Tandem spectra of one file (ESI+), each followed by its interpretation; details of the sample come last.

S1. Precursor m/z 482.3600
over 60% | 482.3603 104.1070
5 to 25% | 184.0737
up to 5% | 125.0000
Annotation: Likely the lipid LPC O-16:0 (C24H52NO6P, [M+H]+). Estimated probability 0.84. It comes off at 8.2 min.

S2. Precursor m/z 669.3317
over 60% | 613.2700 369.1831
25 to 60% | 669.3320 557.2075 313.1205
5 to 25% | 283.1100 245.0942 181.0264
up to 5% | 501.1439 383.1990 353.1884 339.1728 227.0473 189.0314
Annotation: Mass differences fit C4H8 to 613.2700. Candidate ion formulas, none certain: C34H55O9P2+ 0.16. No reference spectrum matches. It comes off at 8.3 min.

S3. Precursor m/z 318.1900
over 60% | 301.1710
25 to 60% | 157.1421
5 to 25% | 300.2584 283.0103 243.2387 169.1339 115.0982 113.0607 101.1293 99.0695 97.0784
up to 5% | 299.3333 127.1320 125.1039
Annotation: Ion formula C15H28NO6+; adduct and structure open. A better scan would help confirm this. Some main peaks are unassigned, so the spectrum may be mixed. It comes off at 8.4 min.

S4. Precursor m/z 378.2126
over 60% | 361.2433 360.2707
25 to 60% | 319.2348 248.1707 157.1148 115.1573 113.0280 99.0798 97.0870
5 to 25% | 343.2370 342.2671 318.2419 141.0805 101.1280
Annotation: No formula scored well. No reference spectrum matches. It comes off at 8.5 min.

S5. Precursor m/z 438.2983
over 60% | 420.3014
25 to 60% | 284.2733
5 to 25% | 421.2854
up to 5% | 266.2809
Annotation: Ion formula C21H45NO6P+; adduct and structure open. A better scan would help confirm this. Some main peaks are unassigned, so the spectrum may be mixed. It comes off at 8.5 min.

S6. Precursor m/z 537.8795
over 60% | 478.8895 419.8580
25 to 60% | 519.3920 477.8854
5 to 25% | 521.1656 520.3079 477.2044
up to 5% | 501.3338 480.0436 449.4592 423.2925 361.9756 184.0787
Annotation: Likely inorganic or metal-containing ion. Estimated probability 0.80. It comes off at 8.6 min.

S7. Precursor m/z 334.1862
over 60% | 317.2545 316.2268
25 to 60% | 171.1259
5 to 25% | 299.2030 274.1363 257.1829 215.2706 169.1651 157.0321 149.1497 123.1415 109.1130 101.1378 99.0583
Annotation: Ion formula C15H28NO7+; adduct and structure open. A better scan would help confirm this. It comes off at 8.8 min.

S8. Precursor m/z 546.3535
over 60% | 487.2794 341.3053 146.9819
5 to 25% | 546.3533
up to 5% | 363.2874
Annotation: Mass differences fit C3H9N to 487.2794. Likely the lipid LPC 18:0 (C26H54NO7P, [M+Na]+). Estimated probability 0.74. It comes off at 8.8 min.

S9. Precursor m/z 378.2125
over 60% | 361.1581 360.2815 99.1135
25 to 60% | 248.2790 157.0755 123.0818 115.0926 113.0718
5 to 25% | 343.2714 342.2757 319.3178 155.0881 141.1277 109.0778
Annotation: By mass alone: 157.0755 C10H9N2+, 141.1277 C9H17O+. No formula scored well. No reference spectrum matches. It comes off at 8.9 min.

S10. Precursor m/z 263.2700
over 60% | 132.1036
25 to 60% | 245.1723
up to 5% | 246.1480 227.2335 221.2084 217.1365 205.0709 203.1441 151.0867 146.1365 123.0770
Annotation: Tentative composition C14H35N2O2+. A better scan would help confirm this. Some main peaks are unassigned, so the spectrum may be mixed. It comes off at 8.9 min.

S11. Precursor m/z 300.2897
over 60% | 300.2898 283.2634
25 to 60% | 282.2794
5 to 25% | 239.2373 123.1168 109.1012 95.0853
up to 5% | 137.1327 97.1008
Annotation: Mass differences fit NH3 to 283.2634, H2O to 282.2794. [M+H]+ of C18H37NO2; probably Palmitoylethanolamide, CCCCCCCCCCCCCCCC(=O)NCCO or a near isomer. Class: Organonitrogen compounds. Estimated probability 0.75. It comes off at 8.9 min.
Possible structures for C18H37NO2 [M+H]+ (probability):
- Palmitoylethanolamide, CCCCCCCCCCCCCCCC(=O)NCCO: 0.75
- 2-aminoethyl hexadecanoate, CCCCCCCCCCCCCCCC(=O)OCCN: 0.04
- none of these: 0.21

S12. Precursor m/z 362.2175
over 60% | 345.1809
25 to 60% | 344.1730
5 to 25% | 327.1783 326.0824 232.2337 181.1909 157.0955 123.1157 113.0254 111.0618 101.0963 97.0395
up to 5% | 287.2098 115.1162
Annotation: Ion formula C17H32NO7+; adduct and structure open. A better scan would help confirm this. It comes off at 9.0 min.

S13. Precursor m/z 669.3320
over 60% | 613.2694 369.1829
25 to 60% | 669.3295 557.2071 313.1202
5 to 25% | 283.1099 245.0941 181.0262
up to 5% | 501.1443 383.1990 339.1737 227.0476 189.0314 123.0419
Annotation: Mass differences fit C4H8 to 613.2694. Candidate ion formulas, none certain: C41H46N2NaO5+ 0.10. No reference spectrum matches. It comes off at 9.0 min.

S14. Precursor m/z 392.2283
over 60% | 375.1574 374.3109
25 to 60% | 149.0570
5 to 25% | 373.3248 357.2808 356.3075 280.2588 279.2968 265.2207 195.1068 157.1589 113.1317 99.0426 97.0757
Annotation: By mass alone: 157.1589 C10H21O+, 97.0757 C5H9N2+. No formula scored well. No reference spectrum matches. It comes off at 9.1 min.

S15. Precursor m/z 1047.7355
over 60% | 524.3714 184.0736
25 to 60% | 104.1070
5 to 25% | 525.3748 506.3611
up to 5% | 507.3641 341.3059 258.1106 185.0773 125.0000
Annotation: Ion formula C52H109N2O14P2+; adduct and structure open. Class: Glycerophospholipids. Estimated probability 0.99. It comes off at 9.2 min.

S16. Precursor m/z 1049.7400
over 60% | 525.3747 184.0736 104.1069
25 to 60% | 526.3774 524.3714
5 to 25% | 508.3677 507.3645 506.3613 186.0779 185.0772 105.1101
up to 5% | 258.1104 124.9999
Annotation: Ion formula C52H109N2O14P2+; adduct and structure open. The selected precursor is its M+2 isotope peak. Estimated probability 0.95. It comes off at 9.2 min.

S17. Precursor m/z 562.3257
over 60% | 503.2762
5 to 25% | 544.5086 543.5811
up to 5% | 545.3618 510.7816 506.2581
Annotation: Tentatively the lipid LPC 18:0 (C26H54NO7P, [M+K]+). A better scan would help confirm this. Estimated probability 0.53. It comes off at 9.2 min.

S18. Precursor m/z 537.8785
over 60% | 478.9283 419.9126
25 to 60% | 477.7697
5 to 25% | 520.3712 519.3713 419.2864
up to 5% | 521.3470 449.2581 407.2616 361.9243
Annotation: Likely inorganic or metal-containing ion. A better scan would help confirm this. Estimated probability 0.78. It comes off at 9.3 min.

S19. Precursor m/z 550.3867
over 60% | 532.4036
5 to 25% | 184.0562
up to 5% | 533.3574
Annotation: Tentative composition C28H57NO7P+. A better scan would help confirm this. Some main peaks are unassigned, so the spectrum may be mixed. It comes off at 9.4 min.

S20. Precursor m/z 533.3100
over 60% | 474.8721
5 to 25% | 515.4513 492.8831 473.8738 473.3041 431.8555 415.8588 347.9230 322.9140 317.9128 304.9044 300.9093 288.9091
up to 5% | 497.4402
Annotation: Tentative composition C30H45O8+. A better scan would help confirm this. It comes off at 9.4 min.

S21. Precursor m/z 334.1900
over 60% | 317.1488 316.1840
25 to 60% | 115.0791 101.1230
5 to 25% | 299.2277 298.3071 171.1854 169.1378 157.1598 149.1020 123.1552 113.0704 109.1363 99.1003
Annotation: By mass alone: 171.1854 C10H23N2+, 113.0704 C5H9N2O+. No formula scored well. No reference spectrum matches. It comes off at 9.4 min.

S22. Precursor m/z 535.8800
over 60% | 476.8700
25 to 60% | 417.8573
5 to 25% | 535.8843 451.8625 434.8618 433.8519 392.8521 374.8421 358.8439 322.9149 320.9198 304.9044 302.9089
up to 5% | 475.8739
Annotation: Likely inorganic or metal-containing ion. Estimated probability 0.80. It comes off at 9.5 min.

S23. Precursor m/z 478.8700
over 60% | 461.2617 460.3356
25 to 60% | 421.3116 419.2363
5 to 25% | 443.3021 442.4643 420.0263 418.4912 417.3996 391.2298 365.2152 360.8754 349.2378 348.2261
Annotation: Likely inorganic or metal-containing ion. A better scan would help confirm this. Estimated probability 0.78. It comes off at 9.6 min.

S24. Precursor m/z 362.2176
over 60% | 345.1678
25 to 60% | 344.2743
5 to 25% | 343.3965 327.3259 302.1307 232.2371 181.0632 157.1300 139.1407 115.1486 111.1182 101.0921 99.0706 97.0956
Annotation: Ion formula C17H32NO7+; adduct and structure open. A better scan would help confirm this. It comes off at 9.6 min.

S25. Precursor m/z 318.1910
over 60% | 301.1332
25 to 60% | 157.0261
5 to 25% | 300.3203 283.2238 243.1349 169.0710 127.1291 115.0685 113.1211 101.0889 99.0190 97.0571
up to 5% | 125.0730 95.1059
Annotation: Ion formula C15H28NO6+; adduct and structure open. A better scan would help confirm this. Some main peaks are unassigned, so the spectrum may be mixed. It comes off at 9.7 min.

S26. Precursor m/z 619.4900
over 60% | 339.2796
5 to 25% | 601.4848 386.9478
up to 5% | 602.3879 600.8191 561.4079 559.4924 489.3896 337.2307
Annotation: Tentative composition C36H68NaO6+. A better scan would help confirm this. It comes off at 9.7 min.

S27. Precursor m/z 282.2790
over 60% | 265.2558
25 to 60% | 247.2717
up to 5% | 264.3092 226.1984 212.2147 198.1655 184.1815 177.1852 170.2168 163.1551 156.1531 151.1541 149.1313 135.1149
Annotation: Tentative composition C18H36NO+. A better scan would help confirm this. It comes off at 9.8 min.

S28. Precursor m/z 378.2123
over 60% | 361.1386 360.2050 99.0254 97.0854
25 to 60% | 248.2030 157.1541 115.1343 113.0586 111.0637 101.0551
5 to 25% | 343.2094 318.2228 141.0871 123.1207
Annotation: Tentative composition C17H32NO8+. A better scan would help confirm this. It comes off at 9.8 min.

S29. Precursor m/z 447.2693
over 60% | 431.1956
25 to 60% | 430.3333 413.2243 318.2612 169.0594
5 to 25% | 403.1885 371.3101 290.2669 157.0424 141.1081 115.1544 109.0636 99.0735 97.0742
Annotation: No formula scored well. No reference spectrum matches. It comes off at 9.9 min.

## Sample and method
Species: Homo sapiens
MS platform: LTQ Velos ETD
Material: blood plasma
Clinical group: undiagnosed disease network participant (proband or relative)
Method: LC-MS/MS lipidomics, positive mode
Study: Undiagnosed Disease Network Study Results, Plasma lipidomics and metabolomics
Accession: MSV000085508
